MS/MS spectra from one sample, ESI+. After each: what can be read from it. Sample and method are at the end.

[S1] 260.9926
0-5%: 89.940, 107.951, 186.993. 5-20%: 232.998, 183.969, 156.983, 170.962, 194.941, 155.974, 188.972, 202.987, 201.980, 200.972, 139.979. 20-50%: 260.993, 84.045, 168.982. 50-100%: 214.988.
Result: Reads as inorganic or metal-containing ion. Confidence 0.80. Elutes at 1.1 min.

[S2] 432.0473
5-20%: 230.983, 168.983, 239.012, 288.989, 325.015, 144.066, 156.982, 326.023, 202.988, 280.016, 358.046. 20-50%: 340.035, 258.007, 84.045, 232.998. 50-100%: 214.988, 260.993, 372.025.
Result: Mass differences fit C2H4O2 to 372.025. Small ions: 144.066 C6H10NO3+, 84.045 C4H6NO+. Elutes at 1.2 min.

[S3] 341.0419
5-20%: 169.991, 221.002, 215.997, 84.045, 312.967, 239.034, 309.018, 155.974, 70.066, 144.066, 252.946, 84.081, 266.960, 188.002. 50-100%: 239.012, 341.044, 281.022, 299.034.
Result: Small ions: 84.081 C5H10N+, 84.045 C4H6NO+, 70.066 C4H8N+. Elutes at 1.2 min.

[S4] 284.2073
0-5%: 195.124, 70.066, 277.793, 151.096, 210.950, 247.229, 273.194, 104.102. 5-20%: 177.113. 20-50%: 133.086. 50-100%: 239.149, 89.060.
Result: Tentatively 3,6,9,12,15-Pentaoxaheptadecan-1-ol, CCOCCOCCOCCOCCOCCO (C12H26O6, [M+NH4]+). Confidence 0.54. Elutes at 1.5 min.
Structure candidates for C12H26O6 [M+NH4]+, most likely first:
  3,6,9,12,15-Pentaoxaheptadecan-1-ol, CCOCCOCCOCCOCCOCCO, p=0.54
  not listed, p=0.46
Peak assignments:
  89.060 = C4H9O2+
  239.149 = C10H23O6+ (C2H7N lost)

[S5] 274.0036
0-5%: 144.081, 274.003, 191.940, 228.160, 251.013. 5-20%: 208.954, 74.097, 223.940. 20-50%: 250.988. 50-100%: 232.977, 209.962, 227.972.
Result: Reads as inorganic or metal-containing ion. Confidence 0.80. Elutes at 2.2 min.

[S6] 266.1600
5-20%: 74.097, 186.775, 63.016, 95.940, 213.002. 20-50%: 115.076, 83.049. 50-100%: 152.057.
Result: Small ions: 115.076 C6H11O2+, 74.097 C4H12N+. Elutes at 3.2 min.

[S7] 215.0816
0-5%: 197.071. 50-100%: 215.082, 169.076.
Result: Ion formula probably C12H11N2O2+. The call may need more than this one scan. Confidence 0.83. Elutes at 3.3 min.
Structure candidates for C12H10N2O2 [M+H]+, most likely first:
  4,9-dihydro-3H-pyrido[3,4-b]indole-3-carboxylic acid, O=C(O)C1Cc2c([nH]c3ccccc23)C=N1, p=0.23
  not listed, p=0.77
Peak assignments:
  169.076 = C11H9N2+ (CH2O2 lost)
  215.082 = C12H11N2O2+ precursor

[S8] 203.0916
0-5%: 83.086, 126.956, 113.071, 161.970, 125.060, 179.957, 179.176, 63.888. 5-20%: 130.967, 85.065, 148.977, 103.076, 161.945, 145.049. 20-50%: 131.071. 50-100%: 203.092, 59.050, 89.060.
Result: Candidate ion formulas, none certain: C9H15O5+ (62% of fragment height). The first would be C9H14O5 as [M+H]+. Under C9H15O5+: assigned ions: 145.049 C6H9O4+, 131.071 C6H11O3+, 125.060 C7H9O2+, 103.076 C5H11O2+, 89.060 C4H9O2+, 85.065 C5H9O+, 83.086 C6H11+, 59.050 C3H7O+. Elutes at 3.6 min.

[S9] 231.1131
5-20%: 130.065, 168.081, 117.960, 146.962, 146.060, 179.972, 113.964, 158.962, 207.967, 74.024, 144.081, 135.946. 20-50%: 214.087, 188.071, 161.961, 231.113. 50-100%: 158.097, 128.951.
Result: Tentatively Tetrahydroharman-3-carboxylic acid, CC1NC(C(=O)O)Cc2c1[nH]c1ccccc21 (C13H14N2O2, [M+H]+). Confidence 0.51. Elutes at 3.6 min.
Structure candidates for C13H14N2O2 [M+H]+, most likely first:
  Tetrahydroharman-3-carboxylic acid, CC1NC(C(=O)O)Cc2c1[nH]c1ccccc21, p=0.51
  not listed, p=0.49
Peak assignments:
  74.024 = C2H4NO2+
  130.065 = C9H8N+
  144.081 = C10H10N+ (C3H5NO2 lost)
  146.060 = C9H8NO+ (C4H7NO lost)
  158.097 = C11H12N+ (C2H3NO2 lost)
  168.081 = C12H10N+ (CH5NO2 lost)
  188.071 = C11H10NO2+ (C2H5N lost)
  214.087 = C13H12NO2+ (NH3 lost)
  231.113 = C13H15N2O2+ precursor

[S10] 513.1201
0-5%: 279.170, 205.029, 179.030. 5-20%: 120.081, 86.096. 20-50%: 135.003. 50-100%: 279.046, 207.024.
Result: Small ions: 120.081 C8H10N+, 86.096 C5H12N+. Elutes at 3.8 min.

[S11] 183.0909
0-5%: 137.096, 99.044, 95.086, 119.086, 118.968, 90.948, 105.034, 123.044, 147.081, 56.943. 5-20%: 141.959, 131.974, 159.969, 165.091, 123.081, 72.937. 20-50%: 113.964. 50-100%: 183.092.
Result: Small ions: 137.096 C9H13O+, 123.081 C8H11O+, 119.086 C9H11+. Elutes at 4.0 min.

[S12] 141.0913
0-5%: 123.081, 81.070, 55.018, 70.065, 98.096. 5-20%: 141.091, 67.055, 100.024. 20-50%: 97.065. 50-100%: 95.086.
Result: Ion formula probably C8H13O2+. The call may need more than this one scan. Confidence 0.71. Elutes at 4.3 min.
Peak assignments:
  67.055 = C5H7+ (C3H6O2 lost)
  95.086 = C7H11+ (CH2O2 lost)
  97.065 = C6H9O+ (C2H4O lost)
  123.081 = C8H11O+ (H2O lost)
  141.091 = C8H13O2+ precursor

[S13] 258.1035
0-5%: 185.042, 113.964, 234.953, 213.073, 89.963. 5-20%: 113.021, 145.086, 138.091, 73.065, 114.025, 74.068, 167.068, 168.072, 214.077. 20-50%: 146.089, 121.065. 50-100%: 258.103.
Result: Ion formula probably C10H18NaO6+. What was isolated is the M+1 isotope of that ion. Elutes at 4.4 min.

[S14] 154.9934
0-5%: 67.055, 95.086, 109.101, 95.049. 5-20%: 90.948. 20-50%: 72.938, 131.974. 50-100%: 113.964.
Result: Reads as inorganic or metal-containing ion. Confidence 0.80. Elutes at 4.9 min.

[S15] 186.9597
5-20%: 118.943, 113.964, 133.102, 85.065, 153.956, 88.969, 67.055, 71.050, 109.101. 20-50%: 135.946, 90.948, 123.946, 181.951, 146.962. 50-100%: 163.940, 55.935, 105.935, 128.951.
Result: Reads as inorganic or metal-containing ion. Confidence 0.80. Elutes at 4.9 min.

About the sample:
Instrument: Q Exactive
Sample metadata: extract: methanol-water 1:1; material: Pickles; method: reverse phase C18, positive ESI, Q Exactive
Study: Burger ingredients common human diet
Keywords: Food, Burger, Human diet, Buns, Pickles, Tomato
